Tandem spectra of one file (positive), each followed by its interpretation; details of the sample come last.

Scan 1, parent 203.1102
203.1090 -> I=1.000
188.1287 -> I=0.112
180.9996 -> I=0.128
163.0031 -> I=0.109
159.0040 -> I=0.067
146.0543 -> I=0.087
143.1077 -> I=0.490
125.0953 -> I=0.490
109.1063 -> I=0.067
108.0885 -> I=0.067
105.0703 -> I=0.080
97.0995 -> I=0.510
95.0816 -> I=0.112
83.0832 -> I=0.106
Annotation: Best ion formula, uncertain: C10H19O2S+. A better scan would help confirm this. RT = 4.4 min

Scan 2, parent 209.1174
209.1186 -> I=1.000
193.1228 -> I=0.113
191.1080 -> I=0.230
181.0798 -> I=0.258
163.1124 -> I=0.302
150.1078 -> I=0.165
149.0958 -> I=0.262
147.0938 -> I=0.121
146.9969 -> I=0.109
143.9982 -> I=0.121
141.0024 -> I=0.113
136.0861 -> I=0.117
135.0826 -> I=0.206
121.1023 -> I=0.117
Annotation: The ion is C12H17O3+. RT = 4.4 min

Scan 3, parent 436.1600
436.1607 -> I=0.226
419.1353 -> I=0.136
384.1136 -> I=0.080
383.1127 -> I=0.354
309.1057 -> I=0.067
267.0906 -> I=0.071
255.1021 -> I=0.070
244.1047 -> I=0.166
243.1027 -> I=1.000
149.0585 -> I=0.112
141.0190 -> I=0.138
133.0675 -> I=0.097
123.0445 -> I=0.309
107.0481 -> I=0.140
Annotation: Ion C21H26NO9+, likely [M+NH4]+ of C21H22O9; structure open. Confidence 0.74. RT = 4.4 min.
Peak assignments: m/z 107.0481 C7H7O+ | m/z 123.0445 C7H7O2+ | m/z 141.0190 C6H5O4+ | m/z 243.1027 C15H15O3+ loss of C6H11NO6 | m/z 255.1021 C16H15O3+ loss of C5H11NO6 | m/z 383.1127 C21H19O7+ loss of 2 H2O + NH3 | m/z 419.1353 C21H23O9+ loss of NH3 | m/z 436.1607 precursor
Chance of each structure for C21H22O9 [M+NH4]+: Equol 7-O-glucuronide, O=C(O)C1OC(Oc2ccc3c(c2)OCC(c2ccc(O)cc2)C3)C(O)C(O)C1O: 0.20 | something else: 0.80

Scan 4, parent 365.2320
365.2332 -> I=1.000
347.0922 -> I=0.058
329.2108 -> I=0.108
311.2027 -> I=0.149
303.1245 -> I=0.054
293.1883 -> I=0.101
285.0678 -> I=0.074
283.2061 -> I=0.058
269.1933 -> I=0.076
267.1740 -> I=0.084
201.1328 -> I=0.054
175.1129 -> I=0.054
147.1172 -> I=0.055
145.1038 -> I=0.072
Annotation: Ion C21H33O5+, likely [M+H]+ of C21H32O5; structure open. RT = 4.4 min

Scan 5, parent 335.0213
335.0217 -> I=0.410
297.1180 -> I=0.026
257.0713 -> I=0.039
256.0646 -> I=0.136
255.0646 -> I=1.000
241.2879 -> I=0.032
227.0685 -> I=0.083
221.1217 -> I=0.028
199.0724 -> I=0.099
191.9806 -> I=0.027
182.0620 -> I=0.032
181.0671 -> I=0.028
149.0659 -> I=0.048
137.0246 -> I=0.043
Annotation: Neutral losses: SO3 to 255.0646. Tentative formulas, best first: C9H12N4O6PS+ (score 0.08, explains 68%). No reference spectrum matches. RT = 4.2 min

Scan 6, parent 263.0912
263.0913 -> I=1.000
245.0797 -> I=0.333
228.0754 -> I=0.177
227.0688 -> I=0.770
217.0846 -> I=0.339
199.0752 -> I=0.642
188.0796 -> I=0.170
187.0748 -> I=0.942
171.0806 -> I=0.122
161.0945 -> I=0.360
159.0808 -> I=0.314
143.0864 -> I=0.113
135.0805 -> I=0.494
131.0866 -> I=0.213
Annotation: The ion is C14H15O5+. A better scan would help confirm this. Confidence 0.96. RT = 4.3 min.
Peak assignments: m/z 131.0866 C10H11+ loss of C4H4O5 | m/z 135.0805 C9H11O+ loss of C5H4O4 | m/z 143.0864 C11H11+ loss of C3H4O5 | m/z 159.0808 C11H11O+ loss of C3H4O4 | m/z 171.0806 C12H11O+ loss of C2H4O4 | m/z 187.0748 C12H11O2+ loss of C2H4O3 | m/z 199.0752 C13H11O2+ loss of CH2O2 + H2O | m/z 245.0797 C14H13O4+ loss of H2O | m/z 263.0913 precursor

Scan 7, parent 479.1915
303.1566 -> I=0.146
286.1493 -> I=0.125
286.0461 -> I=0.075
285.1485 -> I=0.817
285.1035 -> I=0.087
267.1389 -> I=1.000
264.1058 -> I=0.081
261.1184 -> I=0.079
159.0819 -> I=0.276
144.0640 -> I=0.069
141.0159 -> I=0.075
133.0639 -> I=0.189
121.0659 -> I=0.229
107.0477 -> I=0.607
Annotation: Best ion formula, uncertain: C24H31O10+. Confidence 0.84. RT = 4.3 min.
Peak assignments: m/z 121.0659 C8H9O+ | m/z 133.0639 C9H9O+ | m/z 159.0819 C11H11O+ | m/z 267.1389 C18H19O2+ | m/z 285.1485 C18H21O3+ loss of C6H10O7
Chance of each structure for C24H30O10 [M+H]+: Enterodiol glucuronide, O=C(O)C1OC(Oc2cccc(CC(CO)C(CO)Cc3cccc(O)c3)c2)C(O)C(O)C1O: 0.14 | something else: 0.86

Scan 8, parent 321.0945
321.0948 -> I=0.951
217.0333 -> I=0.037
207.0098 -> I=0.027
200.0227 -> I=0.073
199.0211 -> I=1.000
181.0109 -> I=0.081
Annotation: Best ion formula, uncertain: C14H18NaO7+. Confidence 0.69. RT = 4.3 min.
Peak assignments: m/z 181.0109 C6H6NaO5+ loss of C8H12O2 | m/z 199.0211 C6H8NaO6+ loss of C8H10O | m/z 321.0948 precursor
Chance of each structure for C14H18O7 [M+Na]+: Cc1ccc(OC2OC(C(=O)O)C(O)C(O)C2O)cc1C: 0.10 | 4-ethylphenol glucuronide, CCc1ccc(OC2OC(C(=O)O)C(O)C(O)C2O)cc1: 0.06 | something else: 0.84

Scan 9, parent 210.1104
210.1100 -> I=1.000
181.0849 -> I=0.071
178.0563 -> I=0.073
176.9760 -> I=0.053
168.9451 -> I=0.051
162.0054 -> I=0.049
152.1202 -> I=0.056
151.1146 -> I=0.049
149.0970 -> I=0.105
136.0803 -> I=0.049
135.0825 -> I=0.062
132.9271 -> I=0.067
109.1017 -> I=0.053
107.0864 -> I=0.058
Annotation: The ion is C9H17NNaO3+. Another ion of the same compound would help confirm this. RT = 4.4 min

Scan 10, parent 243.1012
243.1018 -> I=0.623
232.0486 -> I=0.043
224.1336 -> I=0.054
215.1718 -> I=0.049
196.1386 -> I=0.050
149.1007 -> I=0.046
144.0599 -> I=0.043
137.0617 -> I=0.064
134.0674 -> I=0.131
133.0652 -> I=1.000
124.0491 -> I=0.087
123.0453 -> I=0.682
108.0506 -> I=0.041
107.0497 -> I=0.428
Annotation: Best ion formula, uncertain: C15H15O3+. Possibly formed in the source. Confidence 0.77. RT = 4.4 min.
Peak assignments: m/z 107.0497 C7H7O+ loss of C8H8O2 | m/z 123.0453 C7H7O2+ loss of C8H8O | m/z 133.0652 C9H9O+ loss of C6H6O2 | m/z 243.1018 precursor

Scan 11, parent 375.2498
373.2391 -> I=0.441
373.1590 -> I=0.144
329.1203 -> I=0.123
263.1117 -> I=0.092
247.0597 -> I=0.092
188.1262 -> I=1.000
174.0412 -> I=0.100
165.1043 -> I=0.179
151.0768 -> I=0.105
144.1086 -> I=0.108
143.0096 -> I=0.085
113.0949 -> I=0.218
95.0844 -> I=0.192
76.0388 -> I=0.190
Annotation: Best ion formula, uncertain: C21H36NaO4+. Another ion of the same compound would help confirm this. Some main peaks are unassigned, so the spectrum may be mixed. RT = 4.4 min

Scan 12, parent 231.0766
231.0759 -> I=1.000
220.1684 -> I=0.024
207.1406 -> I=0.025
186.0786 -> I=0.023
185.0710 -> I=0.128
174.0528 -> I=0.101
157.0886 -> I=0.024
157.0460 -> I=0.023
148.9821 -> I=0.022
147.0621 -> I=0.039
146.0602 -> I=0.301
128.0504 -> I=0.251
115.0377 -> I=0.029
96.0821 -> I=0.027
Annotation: Best ion formula, uncertain: C12H11N2O3+. This spectrum alone may not be enough to confirm it. Confidence 0.60. RT = 4.6 min.
Peak assignments: m/z 128.0504 C9H6N+ loss of C3H5NO3 | m/z 146.0602 C9H8NO+ loss of C3H3NO2 | m/z 185.0710 C11H9N2O+ loss of CH2O2 | m/z 231.0759 precursor
Chance of each structure for C12H10N2O3 [M+H]+: 2-(quinoline-2-carbonylamino)acetic acid, O=C(O)CNC(=O)c1ccc2ccccc2n1: 0.26 | something else: 0.74

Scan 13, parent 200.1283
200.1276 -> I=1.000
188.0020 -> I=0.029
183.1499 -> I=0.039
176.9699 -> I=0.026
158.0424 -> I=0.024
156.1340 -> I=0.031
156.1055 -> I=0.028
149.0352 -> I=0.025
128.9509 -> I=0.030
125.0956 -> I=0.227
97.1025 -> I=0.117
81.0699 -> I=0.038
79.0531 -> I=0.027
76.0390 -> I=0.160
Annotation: Ion C10H18NO3+, likely [M+H]+ of C10H17NO3; structure open. Confidence 0.89. RT = 4.7 min.
Peak assignments: m/z 76.0390 C2H6NO2+ loss of C8H12O | m/z 81.0699 C6H9+ loss of C4H9NO3 | m/z 97.1025 C7H13+ loss of C3H5NO3 | m/z 125.0956 C8H13O+ loss of C2H5NO2 | m/z 200.1276 precursor

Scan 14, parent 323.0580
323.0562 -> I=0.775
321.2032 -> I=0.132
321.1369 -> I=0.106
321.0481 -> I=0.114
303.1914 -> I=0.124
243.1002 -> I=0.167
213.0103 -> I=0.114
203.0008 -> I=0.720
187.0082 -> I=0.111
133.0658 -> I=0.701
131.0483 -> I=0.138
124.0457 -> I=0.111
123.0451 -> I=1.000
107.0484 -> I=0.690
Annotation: Best ion formula, uncertain: C15H15O6S+. Confidence 0.63. RT = 4.6 min.
Peak assignments: m/z 107.0484 C7H7O+ | m/z 123.0451 C7H7O2+ | m/z 131.0483 C9H7O+ loss of C6H8O5S | m/z 133.0658 C9H9O+ loss of C6H6O5S | m/z 203.0008 C7H7O5S+ loss of C8H8O | m/z 243.1002 C15H15O3+ loss of SO3 | m/z 323.0562 precursor
Chance of each structure for C15H14O6S [M+H]+: O=S(=O)(O)Oc1ccc(C2COc3cc(O)ccc3C2)cc1: 0.18 | something else: 0.82

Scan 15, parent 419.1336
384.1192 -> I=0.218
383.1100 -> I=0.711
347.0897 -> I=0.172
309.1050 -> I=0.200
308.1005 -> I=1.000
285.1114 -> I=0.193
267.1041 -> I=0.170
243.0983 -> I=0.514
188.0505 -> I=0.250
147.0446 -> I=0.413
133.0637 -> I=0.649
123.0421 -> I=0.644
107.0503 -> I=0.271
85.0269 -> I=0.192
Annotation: Best ion formula, uncertain: C21H23O9+. Another ion of the same compound would help confirm this. RT = 4.4 min

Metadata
Sample origin: Mus musculus
Acquired on: Bruker impact HD (Q-TOF)
Run details: time: embryonic day 17.5; material: urine
Title: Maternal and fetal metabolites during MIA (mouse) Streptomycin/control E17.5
